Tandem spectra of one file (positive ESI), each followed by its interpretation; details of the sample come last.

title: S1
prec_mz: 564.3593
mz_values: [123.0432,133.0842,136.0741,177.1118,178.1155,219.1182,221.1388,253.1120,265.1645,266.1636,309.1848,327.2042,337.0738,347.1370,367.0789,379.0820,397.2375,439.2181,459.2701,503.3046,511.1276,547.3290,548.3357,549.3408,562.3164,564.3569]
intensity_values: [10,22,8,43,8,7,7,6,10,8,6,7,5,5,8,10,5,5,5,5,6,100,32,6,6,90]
Ion formula probably C24H54NO13+. Another ion of the same compound would help confirm this. It comes off at 3.6 min.
Peaks: m/z 564.3569 C24H54NO13+ precursor; m/z 547.3290 C24H51O13+ loss of NH3; m/z 503.3046 C22H47O12+ loss of C2H7NO; m/z 309.1848 C21H25O2+; m/z 265.1645 C12H25O6+; m/z 221.1388 C10H21O5+; m/z 177.1118 C8H17O4+; m/z 123.0432 C7H7O2+

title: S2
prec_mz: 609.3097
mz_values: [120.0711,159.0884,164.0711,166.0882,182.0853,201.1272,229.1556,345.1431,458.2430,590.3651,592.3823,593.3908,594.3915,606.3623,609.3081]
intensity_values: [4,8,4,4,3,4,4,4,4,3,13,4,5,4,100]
Ion formula C26H50NaO14+; adduct and structure open. Another ion of the same compound would help confirm this. It comes off at 3.6 min.

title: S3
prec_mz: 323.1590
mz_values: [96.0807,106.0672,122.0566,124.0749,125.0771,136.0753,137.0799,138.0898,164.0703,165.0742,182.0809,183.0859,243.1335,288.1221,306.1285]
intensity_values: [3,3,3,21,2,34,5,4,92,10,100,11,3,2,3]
Ion formula probably C16H23N2O5+. It comes off at 3.6 min.
Peaks: m/z 182.0809 C9H12NO3+ loss of C7H11NO2; m/z 164.0703 C9H10NO2+ loss of C7H13NO3; m/z 136.0753 C8H10NO+ loss of C8H13NO4; m/z 124.0749 C7H10NO+ loss of C9H13NO4

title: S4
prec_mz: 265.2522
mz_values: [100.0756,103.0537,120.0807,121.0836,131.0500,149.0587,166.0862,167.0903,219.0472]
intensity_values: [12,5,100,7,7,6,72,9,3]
No confident match or formula. It comes off at 0.6 min.

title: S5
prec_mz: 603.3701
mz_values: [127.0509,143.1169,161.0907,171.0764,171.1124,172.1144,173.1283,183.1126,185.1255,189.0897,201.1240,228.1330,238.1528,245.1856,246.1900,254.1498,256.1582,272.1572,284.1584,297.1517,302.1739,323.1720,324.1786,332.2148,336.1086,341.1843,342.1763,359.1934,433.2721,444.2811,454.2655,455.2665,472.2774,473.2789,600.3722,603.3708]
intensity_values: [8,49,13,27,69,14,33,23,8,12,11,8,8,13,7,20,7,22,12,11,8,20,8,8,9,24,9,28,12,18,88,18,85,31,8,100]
Ion C27H51N6O9+, likely [M+H]+ of C27H50N6O9; structure open. It comes off at 3.8 min.
Peaks: m/z 603.3708 C27H51N6O9+ precursor; m/z 454.2655 C21H36N5O6+ loss of C6H15NO3; m/z 444.2811 C20H38N5O6+ loss of C7H13NO3; m/z 433.2721 C24H37N2O5+ loss of C3H14N4O4; m/z 341.1843 C17H27NO6+•; m/z 323.1720 C15H23N4O4+; m/z 302.1739 C18H24NO3+; m/z 297.1517 C8H21N6O6+; m/z 272.1572 C7H22N5O6+; m/z 254.1498 C12H20N3O3+; m/z 245.1856 C12H25N2O3+; m/z 228.1330 C10H18N3O3+; m/z 201.1240 C9H17N2O3+; m/z 183.1126 C9H15N2O2+; m/z 173.1283 C8H17N2O2+; m/z 171.1124 C8H15N2O2+; m/z 171.0764 C7H11N2O3+; m/z 143.1169 C7H15N2O+; m/z 127.0509 C5H7N2O2+

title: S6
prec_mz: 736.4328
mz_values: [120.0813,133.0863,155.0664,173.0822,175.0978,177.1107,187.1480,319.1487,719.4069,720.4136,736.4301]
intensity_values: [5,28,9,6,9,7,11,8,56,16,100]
Mass differences fit NH3 to 719.4069. Low-mass fragments fit 133.0863 C6H13O3+, 120.0813 C8H10N+. Possible markers: 133.0863 (polyethylene glycol unit). Ranked ion formulas (unconfirmed): C45H58N3O6+ 0.19; C38H62N3O11+ 0.10. It comes off at 3.8 min.

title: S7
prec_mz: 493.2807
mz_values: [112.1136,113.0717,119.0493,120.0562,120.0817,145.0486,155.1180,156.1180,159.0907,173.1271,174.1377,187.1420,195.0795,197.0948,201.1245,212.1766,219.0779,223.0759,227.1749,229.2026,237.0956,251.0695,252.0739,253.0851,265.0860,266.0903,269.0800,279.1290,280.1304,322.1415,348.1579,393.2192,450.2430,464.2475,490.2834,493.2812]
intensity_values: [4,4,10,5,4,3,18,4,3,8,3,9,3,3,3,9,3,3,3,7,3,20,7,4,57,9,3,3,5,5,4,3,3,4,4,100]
Ion C28H37N4O4+, likely [M+H]+ of C28H36N4O4; structure open. It comes off at 3.4 min.
Peaks: m/z 493.2812 C28H37N4O4+ precursor; m/z 348.1579 C22H22NO3+ loss of C6H15N3O; m/z 280.1304 C13H18N3O4+; m/z 265.0860 C17H13O3+; m/z 253.0851 C16H13O3+; m/z 251.0695 C16H11O3+; m/z 229.2026 C11H25N4O+; m/z 227.1749 C12H23N2O2+; m/z 223.0759 C15H11O2+; m/z 201.1245 C9H17N2O3+; m/z 197.0948 C14H13O+; m/z 195.0795 C14H11O+; m/z 173.1271 C8H17N2O2+; m/z 159.0907 C10H11N2+; m/z 155.1180 C8H15N2O+; m/z 145.0486 C6H9O4+; m/z 120.0817 C8H10N+; m/z 120.0562 C6H6N3+; m/z 119.0493 C8H7O+; m/z 113.0717 C5H9N2O+
Candidates for C28H36N4O4 [M+H]+, with the chance of each: 0.27 O=C1C2c3cc(ccc3OC2c2ccc(O)cc2)C2CC(O)=NCCCN1CCCCNCCCN2; 0.15 O=C1CC2NCCCNCCCCN(CCCN1)C(=O)C=Cc1ccc(O)c(c1)Oc1ccc2cc1; 0.14 O=C1CC2NCCCNCCCCN(CCCN1)C(=O)C1c3c(cccc32)OC1c1ccc(O)cc1; 0.44 not listed

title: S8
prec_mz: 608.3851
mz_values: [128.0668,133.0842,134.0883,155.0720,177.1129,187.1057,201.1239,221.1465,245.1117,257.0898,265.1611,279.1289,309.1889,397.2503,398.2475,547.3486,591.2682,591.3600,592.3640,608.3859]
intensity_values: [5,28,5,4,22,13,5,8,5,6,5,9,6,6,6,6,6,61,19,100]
[M+NH4]+ of C26H54O14, probably HO-PEG13-OH, OCCOCCOCCOCCOCCOCCOCCOCCOCCOCCOCCOCCOCCO. This scan alone may not settle the call. It comes off at 3.7 min.
Peaks: m/z 608.3859 C26H58NO14+ precursor; m/z 591.3600 C26H55O14+ loss of NH3; m/z 309.1889 C14H29O7+ (*CCOCCOCCOCCOCCOCCOCCO); m/z 177.1129 C8H17O4+ (*CCOCCOCCOCCO)
Candidates for C26H54O14 [M+NH4]+, with the chance of each: 0.79 HO-PEG13-OH, OCCOCCOCCOCCOCCOCCOCCOCCOCCOCCOCCOCCOCCO; 0.21 not listed

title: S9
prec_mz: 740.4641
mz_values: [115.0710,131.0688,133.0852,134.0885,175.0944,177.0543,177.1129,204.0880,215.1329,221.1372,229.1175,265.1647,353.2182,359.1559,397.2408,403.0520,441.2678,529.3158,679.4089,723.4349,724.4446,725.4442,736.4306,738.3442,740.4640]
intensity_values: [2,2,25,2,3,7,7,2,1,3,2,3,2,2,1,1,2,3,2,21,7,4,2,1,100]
Tentatively HO-PEG16-OH, OCCOCCOCCOCCOCCOCCOCCOCCOCCOCCOCCOCCOCCOCCOCCOCCO (C32H66O17, [M+NH4]+). It comes off at 3.8 min.
Peaks: m/z 740.4640 C32H70NO17+ precursor; m/z 723.4349 C32H67O17+ loss of NH3; m/z 679.4089 C30H63O16+ loss of C2H7NO; m/z 397.2408 C18H37O9+; m/z 359.1559 C13H27O11+; m/z 353.2182 C16H33O8+; m/z 265.1647 C12H25O6+; m/z 221.1372 C10H21O5+; m/z 177.1129 C8H17O4+; m/z 177.0543 C10H9O3+; m/z 133.0852 C6H13O3+
Candidates for C32H66O17 [M+NH4]+, with the chance of each: 0.52 HO-PEG16-OH, OCCOCCOCCOCCOCCOCCOCCOCCOCCOCCOCCOCCOCCOCCOCCOCCO; 0.48 not listed

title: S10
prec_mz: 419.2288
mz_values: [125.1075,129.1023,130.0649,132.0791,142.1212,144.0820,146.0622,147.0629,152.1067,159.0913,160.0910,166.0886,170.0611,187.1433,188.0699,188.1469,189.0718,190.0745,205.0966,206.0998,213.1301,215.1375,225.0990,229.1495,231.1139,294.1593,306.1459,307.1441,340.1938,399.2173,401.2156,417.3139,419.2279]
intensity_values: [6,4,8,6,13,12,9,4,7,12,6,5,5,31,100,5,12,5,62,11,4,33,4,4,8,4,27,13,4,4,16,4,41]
Ion C21H31N4O5+, likely [M+H]+ of C21H30N4O5; structure open. Class: Polypeptides. It comes off at 3.8 min.
Peaks: m/z 419.2279 C21H31N4O5+ precursor; m/z 401.2156 C21H29N4O4+ loss of H2O; m/z 307.1441 C19H19N2O2+ loss of C2H12N2O3; m/z 231.1139 C13H15N2O2+ loss of C8H16N2O3; m/z 215.1375 C10H19N2O3+; m/z 205.0966 C11H13N2O2+; m/z 188.0699 C11H10NO2+; m/z 187.1433 C9H19N2O2+; m/z 159.0913 C10H11N2+; m/z 152.1067 C9H14NO+; m/z 130.0649 C9H8N+; m/z 129.1023 C6H13N2O+; m/z 125.1075 C7H13N2+
Candidates for C21H30N4O5 [M+H]+, with the chance of each: 0.07 CCC(C)C(N)C(=O)NC(C(=O)NC(Cc1c[nH]c2ccccc12)C(=O)O)C(C)O; 0.04 CC(C)CC(N)C(=O)NC(C(=O)NC(Cc1c[nH]c2ccccc12)C(=O)O)C(C)O; 0.89 not listed

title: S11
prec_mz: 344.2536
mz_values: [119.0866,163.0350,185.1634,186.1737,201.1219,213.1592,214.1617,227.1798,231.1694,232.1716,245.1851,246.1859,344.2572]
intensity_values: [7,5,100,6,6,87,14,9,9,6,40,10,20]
[M+H]+ of C17H33N3O4; a weak lead is Ile-Val-Leu, CCC(C)C(N)C(=O)NC(C(=O)NC(CC(C)C)C(=O)O)C(C)C or something close to it. Class: Polypeptides. It comes off at 3.6 min.
Peaks: m/z 344.2572 C17H34N3O4+ precursor; m/z 245.1851 C12H25N2O3+ loss of C5H9NO; m/z 231.1694 C11H23N2O3+ loss of C6H11NO; m/z 213.1592 C11H21N2O2+ loss of C6H13NO2; m/z 201.1219 C9H17N2O3+ loss of C8H17NO; m/z 185.1634 C10H21N2O+ loss of C7H13NO3

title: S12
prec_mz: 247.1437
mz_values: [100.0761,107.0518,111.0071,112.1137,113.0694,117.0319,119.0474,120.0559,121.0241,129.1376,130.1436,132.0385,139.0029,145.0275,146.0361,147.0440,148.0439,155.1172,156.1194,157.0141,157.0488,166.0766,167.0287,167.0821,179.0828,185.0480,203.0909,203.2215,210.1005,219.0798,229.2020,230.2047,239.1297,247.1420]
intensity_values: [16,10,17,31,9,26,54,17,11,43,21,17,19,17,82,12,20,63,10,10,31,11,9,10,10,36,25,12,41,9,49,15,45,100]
Low-mass fragments fit 100.0761 C5H10NO+. It comes off at 3.5 min.

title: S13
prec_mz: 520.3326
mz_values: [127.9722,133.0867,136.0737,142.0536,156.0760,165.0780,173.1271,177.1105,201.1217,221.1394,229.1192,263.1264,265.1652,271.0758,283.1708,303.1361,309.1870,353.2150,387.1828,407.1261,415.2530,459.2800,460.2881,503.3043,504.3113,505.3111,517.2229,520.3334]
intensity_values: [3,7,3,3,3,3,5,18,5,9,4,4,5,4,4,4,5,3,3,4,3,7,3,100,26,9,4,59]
Ion formula probably C22H50NO12+. Another ion of the same compound would help confirm this. It comes off at 3.6 min.
Peaks: m/z 520.3334 C22H50NO12+ precursor; m/z 503.3043 C22H47O12+ loss of NH3; m/z 459.2800 C20H43O11+ loss of C2H7NO; m/z 283.1708 C19H23O2+; m/z 265.1652 C12H25O6+; m/z 221.1394 C10H21O5+; m/z 133.0867 C6H13O3+

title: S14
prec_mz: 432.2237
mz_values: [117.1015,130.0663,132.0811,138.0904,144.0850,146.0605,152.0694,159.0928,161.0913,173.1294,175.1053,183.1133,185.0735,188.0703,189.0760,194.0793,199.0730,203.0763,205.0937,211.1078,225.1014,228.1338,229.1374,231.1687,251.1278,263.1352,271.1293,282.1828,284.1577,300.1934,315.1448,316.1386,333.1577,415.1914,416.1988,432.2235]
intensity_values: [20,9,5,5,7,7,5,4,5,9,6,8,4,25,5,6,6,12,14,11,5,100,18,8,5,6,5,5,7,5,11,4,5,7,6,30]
[M+H]+ of C21H29N5O5; probably CC(C)C(N)C(=O)NC(CCC(N)=O)C(=O)NC(Cc1c[nH]c2ccccc12)C(=O)O or a near isomer. Class: Polypeptides. It comes off at 3.5 min.
Peaks: m/z 432.2235 C21H30N5O5+ precursor; m/z 316.1386 C15H18N5O3+ loss of C6H12O2; m/z 315.1448 C16H19N4O3+ loss of C5H11NO2; m/z 271.1293 C12H19N2O5+ loss of C9H11N3; m/z 263.1352 C9H19N4O5+ loss of C12H11N; m/z 228.1338 C10H18N3O3+; m/z 225.1014 C14H13N2O+; m/z 211.1078 C10H15N2O3+; m/z 205.0937 C6H13N4O4+; m/z 203.0763 C6H11N4O4+; m/z 188.0703 C11H10NO2+; m/z 183.1133 C9H15N2O2+; m/z 173.1294 C8H17N2O2+; m/z 161.0913 C6H13N2O3+; m/z 146.0605 C9H8NO+; m/z 138.0904 C8H12NO+; m/z 132.0811 C9H10N+; m/z 117.1015 C5H13N2O+
Candidates for C21H29N5O5 [M+H]+, with the chance of each: 0.71 CC(C)C(N)C(=O)NC(CCC(N)=O)C(=O)NC(Cc1c[nH]c2ccccc12)C(=O)O; 0.29 not listed

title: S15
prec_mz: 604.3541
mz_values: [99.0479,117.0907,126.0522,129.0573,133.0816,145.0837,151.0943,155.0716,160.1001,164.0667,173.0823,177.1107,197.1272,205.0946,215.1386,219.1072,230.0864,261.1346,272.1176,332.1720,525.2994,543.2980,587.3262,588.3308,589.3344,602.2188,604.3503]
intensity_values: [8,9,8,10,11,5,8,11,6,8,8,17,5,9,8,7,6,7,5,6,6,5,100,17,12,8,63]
Ion C26H54NO14+, likely [M+NH4]+ of C26H50O14; structure open. It comes off at 3.6 min.
Peaks: m/z 604.3503 C26H54NO14+ precursor; m/z 587.3262 C26H51O14+ loss of NH3; m/z 543.2980 C24H47O13+ loss of C2H7NO; m/z 332.1720 C15H26NO7+; m/z 261.1346 C12H21O6+; m/z 230.0864 C6H16NO8+; m/z 177.1107 C8H17O4+; m/z 117.0907 C6H13O2+
Candidates for C26H50O14 [M+NH4]+, with the chance of each: 0.10 OCCOCCOCCOCCOCCOC1COC2C(OCCOCCOCCOCCOCCO)COC12 (in silico); 0.04 O=C(CCCCC(=O)OCCOCCOCCOCCOCCO)OCCOCCOCCOCCOCCO (in silico); 0.86 not listed

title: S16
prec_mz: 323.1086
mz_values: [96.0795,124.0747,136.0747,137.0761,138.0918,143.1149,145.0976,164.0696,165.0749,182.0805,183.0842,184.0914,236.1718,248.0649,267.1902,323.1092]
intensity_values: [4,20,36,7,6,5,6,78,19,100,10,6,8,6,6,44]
Low-mass fragments fit 138.0918 C8H12NO+. Ranked ion formulas (unconfirmed): C11H19N2O9+ 0.48. It comes off at 3.6 min.

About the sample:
Source: Homo sapiens
Instrument: maXis
Study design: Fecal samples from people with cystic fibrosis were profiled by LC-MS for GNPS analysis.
Clinical group: cystic fibrosis
Material: feces
Data set: CF Fecal study
Keywords: cystic fibrosis, fecal
Repository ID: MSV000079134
